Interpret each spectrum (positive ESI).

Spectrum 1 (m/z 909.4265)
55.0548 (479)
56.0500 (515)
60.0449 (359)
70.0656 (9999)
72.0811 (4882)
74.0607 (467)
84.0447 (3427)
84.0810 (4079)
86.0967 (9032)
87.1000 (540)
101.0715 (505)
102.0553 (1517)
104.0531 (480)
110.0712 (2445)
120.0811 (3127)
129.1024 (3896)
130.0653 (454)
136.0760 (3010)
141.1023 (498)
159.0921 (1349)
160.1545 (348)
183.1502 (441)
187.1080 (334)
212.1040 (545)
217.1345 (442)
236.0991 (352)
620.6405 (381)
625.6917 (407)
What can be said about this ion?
By mass alone: 159.0921 C10H11N2+, 136.0760 C8H10NO+, 120.0811 C8H10N+, 110.0712 C5H8N3+, 102.0553 C4H8NO2+, 101.0715 C4H9N2O+, 86.0967 C5H12N+, 84.0810 C5H10N+, 84.0447 C4H6NO+, 72.0811 C4H10N+, 70.0656 C4H8N+, 56.0500 C3H6N+. It comes off at 4.1 min.

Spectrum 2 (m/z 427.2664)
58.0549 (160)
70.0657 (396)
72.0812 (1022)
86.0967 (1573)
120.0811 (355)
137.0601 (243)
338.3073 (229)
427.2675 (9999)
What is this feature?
By mass alone: 120.0811 C8H10N+, 86.0967 C5H12N+, 72.0812 C4H10N+, 70.0657 C4H8N+. It comes off at 4.1 min.

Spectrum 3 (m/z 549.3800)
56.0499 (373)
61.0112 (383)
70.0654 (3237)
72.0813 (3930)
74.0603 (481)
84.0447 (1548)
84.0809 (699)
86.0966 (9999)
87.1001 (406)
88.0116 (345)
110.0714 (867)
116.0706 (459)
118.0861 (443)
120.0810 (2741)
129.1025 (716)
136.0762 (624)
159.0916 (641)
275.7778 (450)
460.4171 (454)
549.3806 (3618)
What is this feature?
Ranked ion formulas (unconfirmed): C33H49N4O3+ (84% of fragment height). By mass alone: 159.0916 C10H11N2+, 136.0762 C8H10NO+, 120.0810 C8H10N+, 110.0714 C5H8N3+, 86.0966 C5H12N+, 84.0809 C5H10N+, 84.0447 C4H6NO+, 72.0813 C4H10N+, 70.0654 C4H8N+. It comes off at 4.1 min.

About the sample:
Species: Mus musculus
Instrument: Q Exactive
Preparation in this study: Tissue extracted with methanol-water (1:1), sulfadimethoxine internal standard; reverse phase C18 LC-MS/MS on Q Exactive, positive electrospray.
Extract: methanol-water (1:1)
Method: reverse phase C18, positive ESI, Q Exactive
Material: colon
Data set: ABX 3D Mouse Plates 1-16
MassIVE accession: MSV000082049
